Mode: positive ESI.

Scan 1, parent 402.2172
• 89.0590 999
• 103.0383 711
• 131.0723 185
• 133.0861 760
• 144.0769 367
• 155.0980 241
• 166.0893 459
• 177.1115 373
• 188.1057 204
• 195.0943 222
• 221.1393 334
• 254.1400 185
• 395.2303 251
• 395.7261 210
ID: Likely magnesium adduct ion: MgC12H34N4O9+. Retention 3.3 min.

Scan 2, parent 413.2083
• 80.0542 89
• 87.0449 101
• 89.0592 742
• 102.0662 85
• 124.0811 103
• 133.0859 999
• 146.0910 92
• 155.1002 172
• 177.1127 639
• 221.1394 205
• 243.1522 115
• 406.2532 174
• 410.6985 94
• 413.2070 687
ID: Fragments with one fitting formula: 89.0592 C4H9O2+. Possible markers: 89.0592 (polyethylene glycol unit). Retention 3.3 min.

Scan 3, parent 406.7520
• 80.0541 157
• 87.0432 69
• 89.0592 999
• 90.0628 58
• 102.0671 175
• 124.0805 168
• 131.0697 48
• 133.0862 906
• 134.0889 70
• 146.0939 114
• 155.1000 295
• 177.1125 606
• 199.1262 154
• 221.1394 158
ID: Fragments with one fitting formula: 89.0592 C4H9O2+, 87.0432 C4H7O2+. Possible markers: 89.0592 (polyethylene glycol unit). Retention 3.3 min.

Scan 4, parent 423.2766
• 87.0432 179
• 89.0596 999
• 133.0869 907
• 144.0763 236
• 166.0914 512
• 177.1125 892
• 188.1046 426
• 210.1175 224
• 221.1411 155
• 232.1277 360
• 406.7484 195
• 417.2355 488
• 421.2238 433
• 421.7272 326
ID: Fragments with one fitting formula: 89.0596 C4H9O2+, 87.0432 C4H7O2+. Possible markers: 89.0596 (polyethylene glycol unit). Retention 3.3 min.

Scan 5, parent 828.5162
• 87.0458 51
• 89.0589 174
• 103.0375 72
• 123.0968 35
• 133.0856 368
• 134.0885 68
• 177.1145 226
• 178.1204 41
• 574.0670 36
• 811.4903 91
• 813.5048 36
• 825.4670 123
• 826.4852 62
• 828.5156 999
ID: Best ion formula, uncertain: C36H78NO19+. Likely class: Organooxygen compounds. Retention 3.3 min.
Peak assignments: 89.0589 C4H9O2+; 811.4903 C36H75O19+ loss of NH3; 828.5156 precursor

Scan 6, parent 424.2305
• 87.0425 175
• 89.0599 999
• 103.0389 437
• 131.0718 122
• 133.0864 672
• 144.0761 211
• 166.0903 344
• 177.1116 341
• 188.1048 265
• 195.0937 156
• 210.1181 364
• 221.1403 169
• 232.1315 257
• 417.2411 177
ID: Likely magnesium adduct ion: MgC16H37N4O5Cl+. Retention 3.3 min.

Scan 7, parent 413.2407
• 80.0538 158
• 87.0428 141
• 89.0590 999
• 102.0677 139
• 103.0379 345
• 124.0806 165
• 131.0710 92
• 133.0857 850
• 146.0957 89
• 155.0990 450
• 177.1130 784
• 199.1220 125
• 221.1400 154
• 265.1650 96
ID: Likely magnesium adduct ion: MgC15H39N3O6S+. Retention 3.3 min.

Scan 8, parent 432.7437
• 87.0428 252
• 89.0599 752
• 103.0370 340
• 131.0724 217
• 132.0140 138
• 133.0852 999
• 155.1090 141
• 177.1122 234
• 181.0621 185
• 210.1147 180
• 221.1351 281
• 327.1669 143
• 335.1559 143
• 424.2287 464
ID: Fragments with one fitting formula: 89.0599 C4H9O2+. Possible markers: 89.0599 (polyethylene glycol unit). Retention 3.3 min.

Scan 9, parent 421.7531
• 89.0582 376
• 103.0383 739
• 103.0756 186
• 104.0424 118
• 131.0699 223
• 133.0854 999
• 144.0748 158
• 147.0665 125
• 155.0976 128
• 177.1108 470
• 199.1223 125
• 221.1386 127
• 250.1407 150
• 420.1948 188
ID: Fragments with one fitting formula: 103.0756 C5H11O2+, 103.0383 C4H7O3+. Retention 3.3 min.

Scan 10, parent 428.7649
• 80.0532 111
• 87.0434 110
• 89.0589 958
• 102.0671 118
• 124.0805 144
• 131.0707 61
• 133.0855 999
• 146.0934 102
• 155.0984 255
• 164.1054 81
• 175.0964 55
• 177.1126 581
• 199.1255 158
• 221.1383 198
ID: Fragments with one fitting formula: 131.0707 C6H11O3+, 89.0589 C4H9O2+, 87.0434 C4H7O2+. Possible markers: 89.0589 (polyethylene glycol unit). Retention 3.3 min.

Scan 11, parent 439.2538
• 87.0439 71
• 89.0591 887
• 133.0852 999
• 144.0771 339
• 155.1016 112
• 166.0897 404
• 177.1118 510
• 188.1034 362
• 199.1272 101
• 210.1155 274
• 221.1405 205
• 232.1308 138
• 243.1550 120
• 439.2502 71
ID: Best ion formula, uncertain: C20H39O10+. Another ion of the same compound would help confirm this. Retention 3.3 min.
Peak assignments: 87.0439 C4H7O2+; 89.0591 C4H9O2+; 439.2502 precursor

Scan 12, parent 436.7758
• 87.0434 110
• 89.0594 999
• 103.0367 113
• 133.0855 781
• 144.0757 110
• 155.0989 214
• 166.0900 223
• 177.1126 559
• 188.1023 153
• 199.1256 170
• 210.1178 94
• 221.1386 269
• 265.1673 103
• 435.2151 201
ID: Fragments with one fitting formula: 144.0757 C5H10N3O2+, 89.0594 C4H9O2+, 87.0434 C4H7O2+. Possible markers: 89.0594 (polyethylene glycol unit). Retention 3.3 min.

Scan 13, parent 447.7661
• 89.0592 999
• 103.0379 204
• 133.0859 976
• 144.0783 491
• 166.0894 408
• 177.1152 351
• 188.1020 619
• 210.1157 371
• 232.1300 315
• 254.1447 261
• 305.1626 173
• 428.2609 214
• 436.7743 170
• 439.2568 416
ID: Fragments with one fitting formula: 103.0379 C4H7O3+, 89.0592 C4H9O2+. Possible markers: 89.0592 (polyethylene glycol unit). Retention 3.3 min.

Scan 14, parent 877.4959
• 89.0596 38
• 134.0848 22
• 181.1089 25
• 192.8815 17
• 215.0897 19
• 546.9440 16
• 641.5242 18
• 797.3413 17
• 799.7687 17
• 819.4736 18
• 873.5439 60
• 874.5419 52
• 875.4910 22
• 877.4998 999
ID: Best ion formula, uncertain: C38H78NaO20+. Another ion of the same compound would help confirm this. Retention 3.3 min.

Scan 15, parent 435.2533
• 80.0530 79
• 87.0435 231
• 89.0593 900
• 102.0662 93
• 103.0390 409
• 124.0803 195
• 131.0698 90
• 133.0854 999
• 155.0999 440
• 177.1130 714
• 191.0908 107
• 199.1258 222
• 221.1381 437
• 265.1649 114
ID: Fragments with one fitting formula: 103.0390 C4H7O3+, 89.0593 C4H9O2+, 87.0435 C4H7O2+. Possible markers: 89.0593 (polyethylene glycol unit). Retention 3.4 min.

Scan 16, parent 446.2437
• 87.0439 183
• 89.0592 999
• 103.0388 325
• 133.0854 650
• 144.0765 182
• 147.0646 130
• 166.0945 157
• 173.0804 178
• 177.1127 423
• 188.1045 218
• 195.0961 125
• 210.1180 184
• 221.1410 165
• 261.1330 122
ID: Likely magnesium adduct ion: MgC14H38N4O10+. Retention 3.4 min.

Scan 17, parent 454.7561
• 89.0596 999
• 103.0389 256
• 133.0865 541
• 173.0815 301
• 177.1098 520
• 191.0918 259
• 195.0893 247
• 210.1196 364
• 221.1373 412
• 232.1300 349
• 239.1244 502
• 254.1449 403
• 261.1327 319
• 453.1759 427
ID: Fragments with one fitting formula: 103.0389 C4H7O3+, 89.0596 C4H9O2+. Possible markers: 89.0596 (polyethylene glycol unit). Retention 3.4 min.

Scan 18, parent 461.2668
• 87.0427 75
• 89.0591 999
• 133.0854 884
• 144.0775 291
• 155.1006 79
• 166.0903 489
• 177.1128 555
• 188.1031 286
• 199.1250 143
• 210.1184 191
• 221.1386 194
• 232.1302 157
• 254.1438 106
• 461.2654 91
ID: Fragments with one fitting formula: 89.0591 C4H9O2+. Possible markers: 89.0591 (polyethylene glycol unit). Ranked ion formulas (unconfirmed): C22H41N2O6S+ (88% of fragment height). Retention 3.4 min.

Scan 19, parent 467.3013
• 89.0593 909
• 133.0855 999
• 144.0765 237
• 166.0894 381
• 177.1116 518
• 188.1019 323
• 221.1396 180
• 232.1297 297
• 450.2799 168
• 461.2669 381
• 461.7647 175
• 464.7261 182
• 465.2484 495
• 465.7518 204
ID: Best ion formula, uncertain: C26H43O7+. A better scan would help confirm this. Retention 3.4 min.

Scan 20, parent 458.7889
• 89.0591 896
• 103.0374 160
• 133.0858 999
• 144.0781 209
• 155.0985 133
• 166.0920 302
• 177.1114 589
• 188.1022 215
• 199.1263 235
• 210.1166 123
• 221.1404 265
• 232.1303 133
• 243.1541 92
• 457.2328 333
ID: Fragments with one fitting formula: 89.0591 C4H9O2+. Possible markers: 89.0591 (polyethylene glycol unit). Retention 3.4 min.

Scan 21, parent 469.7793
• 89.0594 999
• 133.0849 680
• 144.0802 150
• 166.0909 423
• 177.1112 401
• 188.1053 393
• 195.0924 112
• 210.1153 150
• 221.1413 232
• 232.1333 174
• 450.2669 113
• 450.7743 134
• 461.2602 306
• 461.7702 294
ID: Fragments with one fitting formula: 144.0802 C10H10N+, 89.0594 C4H9O2+. Possible markers: 89.0594 (polyethylene glycol unit). Retention 3.4 min.

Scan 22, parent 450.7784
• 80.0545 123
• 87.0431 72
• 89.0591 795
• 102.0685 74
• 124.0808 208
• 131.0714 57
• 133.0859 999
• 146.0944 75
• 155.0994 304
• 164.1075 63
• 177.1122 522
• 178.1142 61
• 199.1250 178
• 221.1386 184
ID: Fragments with one fitting formula: 164.1075 C10H14NO+, 89.0591 C4H9O2+, 87.0431 C4H7O2+. Possible markers: 89.0591 (polyethylene glycol unit). Retention 3.4 min.

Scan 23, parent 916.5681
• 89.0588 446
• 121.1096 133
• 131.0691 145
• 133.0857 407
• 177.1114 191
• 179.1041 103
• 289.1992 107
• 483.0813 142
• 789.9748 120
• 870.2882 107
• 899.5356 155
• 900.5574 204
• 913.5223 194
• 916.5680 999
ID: [M+NH4]+ of C40H82O21, probably OCCOCCOCCOCCOCCOCCOCCOCCOCCOCCOCCOCCOCCOCCOCCOCCOCCOCCOCCOCCO. Retention 3.4 min.

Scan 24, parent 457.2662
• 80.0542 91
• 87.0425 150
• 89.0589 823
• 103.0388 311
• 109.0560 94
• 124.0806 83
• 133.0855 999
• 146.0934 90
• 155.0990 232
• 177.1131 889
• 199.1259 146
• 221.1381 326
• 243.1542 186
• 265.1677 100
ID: The ion is C20H41O11+. A better scan would help confirm this. Retention 3.4 min.
Peak assignments: 89.0589 C4H9O2+; 103.0388 C4H7O3+; 221.1381 C10H21O5+

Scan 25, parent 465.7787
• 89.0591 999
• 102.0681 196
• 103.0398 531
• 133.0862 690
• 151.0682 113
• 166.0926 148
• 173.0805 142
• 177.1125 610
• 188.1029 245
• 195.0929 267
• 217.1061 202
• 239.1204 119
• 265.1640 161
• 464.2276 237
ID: Fragments with one fitting formula: 103.0398 C4H7O3+, 89.0591 C4H9O2+. Possible markers: 89.0591 (polyethylene glycol unit). Retention 3.4 min.

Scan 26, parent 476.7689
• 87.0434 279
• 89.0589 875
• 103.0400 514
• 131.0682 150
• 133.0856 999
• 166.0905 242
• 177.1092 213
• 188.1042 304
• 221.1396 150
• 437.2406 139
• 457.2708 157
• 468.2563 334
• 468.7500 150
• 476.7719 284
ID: Fragments with one fitting formula: 89.0589 C4H9O2+, 87.0434 C4H7O2+. Possible markers: 89.0589 (polyethylene glycol unit). Retention 3.4 min.

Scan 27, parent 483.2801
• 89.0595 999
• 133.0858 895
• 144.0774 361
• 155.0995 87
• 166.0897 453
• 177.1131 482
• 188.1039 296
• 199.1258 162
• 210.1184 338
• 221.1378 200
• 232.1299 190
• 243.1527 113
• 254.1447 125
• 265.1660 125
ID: Fragments with one fitting formula: 89.0595 C4H9O2+. Possible markers: 89.0595 (polyethylene glycol unit). Retention 3.4 min.

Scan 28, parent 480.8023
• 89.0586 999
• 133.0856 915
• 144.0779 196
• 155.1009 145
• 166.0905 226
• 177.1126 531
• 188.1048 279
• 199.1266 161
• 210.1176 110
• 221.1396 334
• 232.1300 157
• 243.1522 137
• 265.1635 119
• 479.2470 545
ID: Fragments with one fitting formula: 89.0586 C4H9O2+. Possible markers: 89.0586 (polyethylene glycol unit). Retention 3.4 min.

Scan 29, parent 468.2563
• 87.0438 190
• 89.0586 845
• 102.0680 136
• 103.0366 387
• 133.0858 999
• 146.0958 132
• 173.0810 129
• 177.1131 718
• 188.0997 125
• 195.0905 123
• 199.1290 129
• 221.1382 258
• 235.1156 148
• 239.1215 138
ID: Fragments with one fitting formula: 146.0958 C10H12N+, 89.0586 C4H9O2+, 87.0438 C4H7O2+. Possible markers: 89.0586 (polyethylene glycol unit). Retention 3.4 min.

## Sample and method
Organism or sample type: Homo sapiens
Instrument: maXis impact HD
This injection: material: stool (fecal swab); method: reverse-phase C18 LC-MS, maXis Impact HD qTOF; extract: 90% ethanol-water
Dataset: American Gut Phase 1 - Metabolomics
Accession: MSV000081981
